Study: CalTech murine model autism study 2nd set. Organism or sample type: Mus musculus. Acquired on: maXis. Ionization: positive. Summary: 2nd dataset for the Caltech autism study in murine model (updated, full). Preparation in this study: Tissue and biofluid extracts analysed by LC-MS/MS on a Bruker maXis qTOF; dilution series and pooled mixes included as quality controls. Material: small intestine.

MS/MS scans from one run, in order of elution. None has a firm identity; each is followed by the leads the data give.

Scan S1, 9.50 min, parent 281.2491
Major, >20%: 83.0854 [C6H11+], 97.1018 [C7H13+], 111.1181, 121.1003, 125.1331 [C9H17+], 165.1288 [C11H17O+], 245.2266 [C18H29+ loss of 2 H2O], 263.2375 [C18H31O+ loss of H2O], 281.2498 [precursor] | Minor, <20%: 95.0856 [C7H11+], 109.1002, 133.1017 [C10H13+], 163.1476 [C12H19+], 175.1493, 179.1430 [C12H19O+], 207.1713, 246.2272, 264.2401
What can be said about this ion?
The ion is C18H33O2+. This scan alone may not settle the call. (p = 0.96)

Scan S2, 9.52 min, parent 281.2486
Major, >20%: 83.0861 [C6H11+], 95.0854 [C7H11+], 97.1016 [C7H13+], 111.1203, 125.1341, 179.1433 [C12H19O+], 245.2268 [C18H29+ loss of 2 H2O], 263.2382 [C18H31O+ loss of H2O], 264.2429, 281.2486 [precursor] | Minor, <20%: 81.0696 [C6H9+], 139.1504, 147.1184, 149.1326 [C11H17+], 151.1119 [C10H15O+], 161.1346, 165.1306, 193.1581
Best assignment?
Likely formula C18H32O2 ([M+H]+, ion C18H33O2+). (p = 0.83)

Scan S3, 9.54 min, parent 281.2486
Major, >20%: 81.0691 [C6H9+], 83.0852 [C6H11+], 95.0862 [C7H11+], 97.1014 [C7H13+], 109.1026, 111.1162 [C8H15+], 125.1327 [C9H17+], 163.1501, 165.1275 [C11H17O+], 179.1430 [C12H19O+], 193.1608, 245.2260 [C18H29+ loss of 2 H2O], 263.2361, 264.2414, 281.2500 [precursor] | Minor, <20%: 121.1015 [C9H13+], 161.1326, 246.2277
Annotation?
Likely formula C18H32O2 ([M+H]+, ion C18H33O2+). (p = 0.84)

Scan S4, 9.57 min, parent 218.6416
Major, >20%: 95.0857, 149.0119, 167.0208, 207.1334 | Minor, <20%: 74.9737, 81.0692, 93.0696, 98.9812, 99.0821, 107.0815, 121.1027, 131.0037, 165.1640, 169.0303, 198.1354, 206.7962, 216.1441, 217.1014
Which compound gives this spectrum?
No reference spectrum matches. Formula: undetermined.

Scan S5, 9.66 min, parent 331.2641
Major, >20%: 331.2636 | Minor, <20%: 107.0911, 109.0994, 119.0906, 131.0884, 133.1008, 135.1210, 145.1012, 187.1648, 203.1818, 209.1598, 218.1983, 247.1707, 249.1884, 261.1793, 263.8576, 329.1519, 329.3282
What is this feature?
Best ion formula, uncertain: C22H35O2+.

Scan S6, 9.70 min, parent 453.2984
Major, >20%: 169.0249, 341.3070 [C21H41O3+], 342.3037, 435.2888 [C22H44O6P+ loss of H2O] | Minor, <20%: 82.9459, 85.1012 [C6H13+], 112.9998 [CH6O4P+], 187.0383, 208.2314, 267.2693 [C18H35O+], 274.0165, 284.9616, 338.2127, 404.8404, 407.1928, 435.1566, 436.2855, 451.2852
Best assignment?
[M+H]+ of C22H45O7P; probably CCCCCCCCCCCCCCCCCC(=O)OCC(O)COP(=O)(O)OC or a near isomer. This scan alone may not settle the call. (p = 0.79).
Candidates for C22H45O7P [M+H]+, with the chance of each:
  CCCCCCCCCCCCCCCCCC(=O)OCC(O)COP(=O)(O)OC: 0.79
  something else: 0.21

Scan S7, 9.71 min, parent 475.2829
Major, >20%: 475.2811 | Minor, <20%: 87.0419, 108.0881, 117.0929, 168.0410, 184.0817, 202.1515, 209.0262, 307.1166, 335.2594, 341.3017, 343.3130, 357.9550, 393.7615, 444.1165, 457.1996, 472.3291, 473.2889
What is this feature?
The ion is C22H45NaO7P+. Another ion of the same compound would help confirm this.

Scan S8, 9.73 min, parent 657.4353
Major, >20%: 163.1133, 259.1698 [C17H23O2+], 267.1214, 323.1845 [C18H27O5+], 489.2498 [C27H37O8+], 527.3083, 545.3128 [C31H45O8+], 546.3185 | Minor, <20%: 147.0768, 219.1767, 324.1872, 415.1774 [C23H27O7+], 433.1846, 471.2437, 490.2548, 547.3168, 601.3738 [C35H53O8+ loss of C4H8], 639.4338
Which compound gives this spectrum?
[M+H]+ of C39H60O8; a weak lead is CC(C)(C)c1cc(CCC(=O)OCC(CO)(CO)COC(=O)CCc2cc(C(C)(C)C)c(O)c(C(C)(C)C)c2)cc(C(C)(C)C)c1O or something close to it. (p = 0.52).
Candidates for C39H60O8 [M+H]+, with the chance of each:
  CC(C)(C)c1cc(CCC(=O)OCC(CO)(CO)COC(=O)CCc2cc(C(C)(C)C)c(O)c(C(C)(C)C)c2)cc(C(C)(C)C)c1O: 0.34
  CC(C)(C)c1cc(CCC(=O)OCC(C)(COC(=O)CCc2cc(C(C)(C)C)c(O)c(C(C)(C)C)c2)C(O)O)cc(C(C)(C)C)c1O: 0.04
  something else: 0.62

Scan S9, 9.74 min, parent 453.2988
Major, >20%: 113.0009 [CH6O4P+], 169.0252, 341.3056 [C21H41O3+], 342.3071, 435.2865 [C22H44O6P+ loss of H2O] | Minor, <20%: 109.0982, 170.0304, 187.0375 [C4H12O6P+], 220.8955, 252.2743, 284.2341, 293.1147, 296.9430, 341.2127, 343.2559, 344.3023, 435.8069, 436.2909
Annotation?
Best ion formula, uncertain: C22H46O7P+. This scan alone may not settle the call. (p = 0.76)

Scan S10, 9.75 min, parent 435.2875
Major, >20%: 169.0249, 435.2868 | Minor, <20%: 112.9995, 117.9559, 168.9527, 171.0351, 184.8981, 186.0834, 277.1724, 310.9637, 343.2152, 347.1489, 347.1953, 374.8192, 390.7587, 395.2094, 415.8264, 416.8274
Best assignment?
Best ion formula, uncertain: C22H44O6P+. Another ion of the same compound would help confirm this.

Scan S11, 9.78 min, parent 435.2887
Major, >20%: 113.0002 [CH6O4P+], 169.0268 [C4H10O5P+] | Minor, <20%: 123.1218, 131.0111 [CH8O5P+], 136.9974, 149.1348, 160.9712, 187.0400, 228.1425, 248.9942, 286.7440, 347.0768, 367.1959, 387.1492, 392.7518, 415.3815, 417.3052, 435.2895 [precursor]
Identity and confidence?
Best ion formula, uncertain: C22H44O6P+. Another ion of the same compound would help confirm this. (p = 0.67)

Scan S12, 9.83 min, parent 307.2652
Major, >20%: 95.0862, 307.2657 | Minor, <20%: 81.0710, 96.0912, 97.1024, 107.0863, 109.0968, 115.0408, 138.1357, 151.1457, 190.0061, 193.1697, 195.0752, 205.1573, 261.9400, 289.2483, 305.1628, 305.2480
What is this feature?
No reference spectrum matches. Formula: undetermined. Low-mass fragments fit 107.0863 C8H11+, 95.0862 C7H11+.

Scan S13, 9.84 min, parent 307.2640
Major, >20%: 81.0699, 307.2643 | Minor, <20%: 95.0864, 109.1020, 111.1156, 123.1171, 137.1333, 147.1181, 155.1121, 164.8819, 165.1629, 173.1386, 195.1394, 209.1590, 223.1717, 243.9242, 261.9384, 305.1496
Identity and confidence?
A weak lead: FA 20:3, C20H34O2, [M+H]+.

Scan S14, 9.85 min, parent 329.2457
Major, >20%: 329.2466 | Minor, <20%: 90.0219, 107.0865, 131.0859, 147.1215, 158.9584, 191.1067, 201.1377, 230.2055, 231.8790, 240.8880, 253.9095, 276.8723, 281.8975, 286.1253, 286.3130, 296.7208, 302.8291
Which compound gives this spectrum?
Best ion formula, uncertain: C20H34NaO2+.

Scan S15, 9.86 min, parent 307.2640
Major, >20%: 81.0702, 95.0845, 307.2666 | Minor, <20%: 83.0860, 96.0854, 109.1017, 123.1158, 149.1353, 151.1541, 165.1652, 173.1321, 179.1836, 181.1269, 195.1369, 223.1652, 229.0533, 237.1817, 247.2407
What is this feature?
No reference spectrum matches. Formula: undetermined. Low-mass fragments fit 109.1017 C8H13+, 83.0860 C6H11+, 81.0702 C6H9+.

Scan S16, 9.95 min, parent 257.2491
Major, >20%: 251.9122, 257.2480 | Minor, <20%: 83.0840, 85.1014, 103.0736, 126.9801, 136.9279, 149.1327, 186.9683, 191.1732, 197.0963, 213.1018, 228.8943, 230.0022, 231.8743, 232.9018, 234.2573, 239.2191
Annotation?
The ion is C16H33O2+. This scan alone may not settle the call.

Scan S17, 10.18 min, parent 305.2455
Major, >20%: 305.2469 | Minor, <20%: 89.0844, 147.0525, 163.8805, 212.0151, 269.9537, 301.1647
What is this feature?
The ion is C18H34NaO2+. Another ion of the same compound would help confirm this.

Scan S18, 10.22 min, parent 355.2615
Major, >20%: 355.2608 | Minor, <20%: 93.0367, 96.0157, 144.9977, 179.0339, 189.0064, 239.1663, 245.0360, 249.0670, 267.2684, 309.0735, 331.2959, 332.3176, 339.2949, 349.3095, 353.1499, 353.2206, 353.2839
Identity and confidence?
The ion is C22H36NaO2+. Another ion of the same compound would help confirm this.

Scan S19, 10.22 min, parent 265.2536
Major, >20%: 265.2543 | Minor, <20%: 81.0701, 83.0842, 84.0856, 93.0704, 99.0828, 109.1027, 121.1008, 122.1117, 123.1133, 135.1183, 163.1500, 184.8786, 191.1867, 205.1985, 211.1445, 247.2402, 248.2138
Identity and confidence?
The ion is C18H33O+.

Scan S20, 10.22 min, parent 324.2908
Major, >20%: 247.2423 [C18H31+ loss of C2H7NO2], 265.2533 [C18H33O+ loss of C2H5NO], 283.2638 [C18H35O2+ loss of C2H3N], 284.2747, 284.2925 | Minor, <20%: 83.0852 [C6H11+], 85.1021 [C6H13+], 121.1020 [C9H13+], 125.0966 [C8H13O+], 129.0923 [C7H13O2+], 149.1331 [C11H17+], 157.1245, 171.1381 [C10H19O2+], 177.1659, 181.1594 [C12H21O+], 199.1690 [C12H23O2+], 227.2003 [C14H27O2+ loss of C6H11N], 285.2987
Annotation?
Best ion formula, uncertain: C20H38NO2+. (p = 0.64)

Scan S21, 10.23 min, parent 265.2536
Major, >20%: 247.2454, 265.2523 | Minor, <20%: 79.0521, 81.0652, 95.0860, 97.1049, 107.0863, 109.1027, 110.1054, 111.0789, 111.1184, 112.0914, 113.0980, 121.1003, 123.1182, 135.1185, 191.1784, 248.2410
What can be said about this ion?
The ion is C18H33O+.

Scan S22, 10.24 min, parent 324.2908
Major, >20%: 247.2410, 265.2538 [C18H33O+ loss of C2H5NO], 283.2647 [C18H35O2+ loss of C2H3N] | Minor, <20%: 83.0848 [C6H11+], 85.1010 [C6H13+], 95.0864 [C7H11+], 113.1357, 115.0757 [C6H11O2+], 121.1036, 125.0950, 153.1284 [C10H17O+], 165.1664, 171.1405, 185.1533 [C11H21O2+], 213.1810, 266.2591, 283.2317, 284.2634
Identity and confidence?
The ion is C20H38NO2+. This scan alone may not settle the call. (p = 0.90)

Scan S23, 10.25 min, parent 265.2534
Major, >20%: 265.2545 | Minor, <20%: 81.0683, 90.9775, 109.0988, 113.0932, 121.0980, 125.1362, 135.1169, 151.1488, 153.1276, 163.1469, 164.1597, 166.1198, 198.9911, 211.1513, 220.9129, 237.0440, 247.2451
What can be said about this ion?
The ion is C18H33O+.

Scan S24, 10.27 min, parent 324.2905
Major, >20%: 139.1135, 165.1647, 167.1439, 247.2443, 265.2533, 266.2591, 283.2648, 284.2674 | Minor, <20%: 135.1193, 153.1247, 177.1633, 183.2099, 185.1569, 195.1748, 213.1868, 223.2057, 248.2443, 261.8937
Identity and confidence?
The ion is C20H38NO2+.

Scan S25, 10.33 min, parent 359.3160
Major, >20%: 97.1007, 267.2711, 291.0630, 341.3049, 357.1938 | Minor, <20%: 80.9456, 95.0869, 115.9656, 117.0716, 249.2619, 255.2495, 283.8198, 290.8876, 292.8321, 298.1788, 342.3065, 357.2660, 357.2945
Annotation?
The ion is C21H43O4+. Some main peaks are unassigned, so the spectrum may be mixed.
